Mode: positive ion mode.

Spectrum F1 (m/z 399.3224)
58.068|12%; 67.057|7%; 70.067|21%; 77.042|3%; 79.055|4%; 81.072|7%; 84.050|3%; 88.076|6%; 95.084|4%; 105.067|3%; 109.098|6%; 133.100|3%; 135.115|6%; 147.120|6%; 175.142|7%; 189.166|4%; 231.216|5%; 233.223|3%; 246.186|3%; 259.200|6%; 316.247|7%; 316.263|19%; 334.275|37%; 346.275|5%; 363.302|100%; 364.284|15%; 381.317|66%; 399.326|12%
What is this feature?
Losses from the precursor: 2 H2O to 363.302. Low-mass fragments fit 88.076 C4H10NO+. tR 22.1 min.

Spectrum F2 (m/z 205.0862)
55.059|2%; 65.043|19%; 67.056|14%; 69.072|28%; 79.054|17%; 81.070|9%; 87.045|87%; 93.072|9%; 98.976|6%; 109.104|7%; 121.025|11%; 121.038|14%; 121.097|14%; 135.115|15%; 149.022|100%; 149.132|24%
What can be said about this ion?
Best ion formula, uncertain: C12H13O3+. This scan alone may not settle the call. tR 22.1 min.

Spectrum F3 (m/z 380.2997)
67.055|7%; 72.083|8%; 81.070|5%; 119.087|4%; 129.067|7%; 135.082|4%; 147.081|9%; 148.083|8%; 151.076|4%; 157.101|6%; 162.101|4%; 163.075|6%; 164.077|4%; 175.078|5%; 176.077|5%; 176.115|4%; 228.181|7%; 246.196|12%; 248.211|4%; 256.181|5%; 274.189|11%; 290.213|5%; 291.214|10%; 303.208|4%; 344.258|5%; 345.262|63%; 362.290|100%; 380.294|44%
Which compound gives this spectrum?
Best ion formula, uncertain: C22H39N2O3+. The selected precursor is its M+1 isotope peak. tR 22.2 min.

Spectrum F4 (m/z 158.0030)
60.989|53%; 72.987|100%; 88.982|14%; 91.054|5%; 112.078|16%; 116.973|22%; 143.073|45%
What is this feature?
Reads as inorganic or metal-containing ion. Estimated probability 0.80. tR 22.2 min.

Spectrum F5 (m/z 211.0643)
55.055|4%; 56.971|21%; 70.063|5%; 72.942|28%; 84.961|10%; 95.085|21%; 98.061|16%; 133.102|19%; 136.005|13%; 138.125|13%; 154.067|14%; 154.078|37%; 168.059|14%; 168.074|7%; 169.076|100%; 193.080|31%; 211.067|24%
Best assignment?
Losses from the precursor: HNCO to 168.059. Low-mass fragments fit 154.067 C11H8N+, 98.061 C5H8NO+. tR 22.3 min.

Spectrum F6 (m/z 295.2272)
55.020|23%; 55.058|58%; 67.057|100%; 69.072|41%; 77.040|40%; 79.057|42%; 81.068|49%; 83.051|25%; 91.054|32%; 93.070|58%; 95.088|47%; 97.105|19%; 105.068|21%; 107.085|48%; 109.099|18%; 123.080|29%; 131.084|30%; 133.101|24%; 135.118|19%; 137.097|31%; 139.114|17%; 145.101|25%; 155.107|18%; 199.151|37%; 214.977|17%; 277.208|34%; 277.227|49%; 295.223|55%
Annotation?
Low-mass fragments fit 137.097 C9H13O+, 135.118 C10H15+, 93.070 C7H9+, 77.040 C6H5+. tR 22.3 min.

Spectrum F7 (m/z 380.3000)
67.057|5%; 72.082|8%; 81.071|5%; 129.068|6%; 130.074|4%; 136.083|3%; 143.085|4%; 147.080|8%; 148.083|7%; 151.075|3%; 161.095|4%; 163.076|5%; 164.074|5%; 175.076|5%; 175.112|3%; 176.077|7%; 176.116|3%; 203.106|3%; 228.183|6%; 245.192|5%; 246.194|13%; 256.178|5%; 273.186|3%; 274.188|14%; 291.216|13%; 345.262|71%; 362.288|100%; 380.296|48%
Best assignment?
Best ion formula, uncertain: C22H39N2O3+. The selected precursor is its M+1 isotope peak. tR 22.2 min.

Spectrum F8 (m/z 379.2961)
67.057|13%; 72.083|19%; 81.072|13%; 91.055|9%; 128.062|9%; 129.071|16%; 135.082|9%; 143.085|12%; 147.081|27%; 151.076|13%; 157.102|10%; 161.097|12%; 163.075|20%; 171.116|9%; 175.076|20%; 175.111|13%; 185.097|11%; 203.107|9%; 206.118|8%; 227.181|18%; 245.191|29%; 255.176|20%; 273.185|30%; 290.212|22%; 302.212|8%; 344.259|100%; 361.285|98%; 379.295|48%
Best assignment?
Likely formula C22H38N2O3 ([M+H]+, ion C22H39N2O3+). Estimated probability 0.89. tR 22.2 min.
Annotated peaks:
- 91.055 = C7H7+
- 129.071 = C10H9+
- 135.082 = C9H11O+
- 143.085 = C11H11+
- 147.081 = C10H11O+
- 151.076 = C9H11O2+
- 157.102 = C12H13+
- 161.097 = C11H13O+
- 163.075 = C10H11O2+
- 171.116 = C13H15+
- 175.076 = C11H11O2+
- 185.097 = C13H13O+ (C9H26N2O2 lost)
- 203.107 = C13H15O2+ (C9H24N2O lost)
- 206.118 = C12H16NO2+ (C10H23NO lost)
- 245.191 = C17H25O+ (C5H14N2O2 lost)
- 290.212 = C18H28NO2+ (C4H11NO lost)
- 302.212 = C19H28NO2+ (C3H11NO lost)
- 344.259 = C22H34NO2+ (H2O + NH3 lost)
- 361.285 = C22H37N2O2+ (H2O lost)
- 379.295 = C22H39N2O3+ precursor

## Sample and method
Source given for the study: vinegar
Mass spectrometer: Agilent 5977B,  TripleTOF5600
Sample: material: commercial vinegar
Project: Comprehensive Metabolomic Comparison of Five Cereal Vinegars Using Non-Targeted and Chemical Isotope Labeling LC-MS Analysis
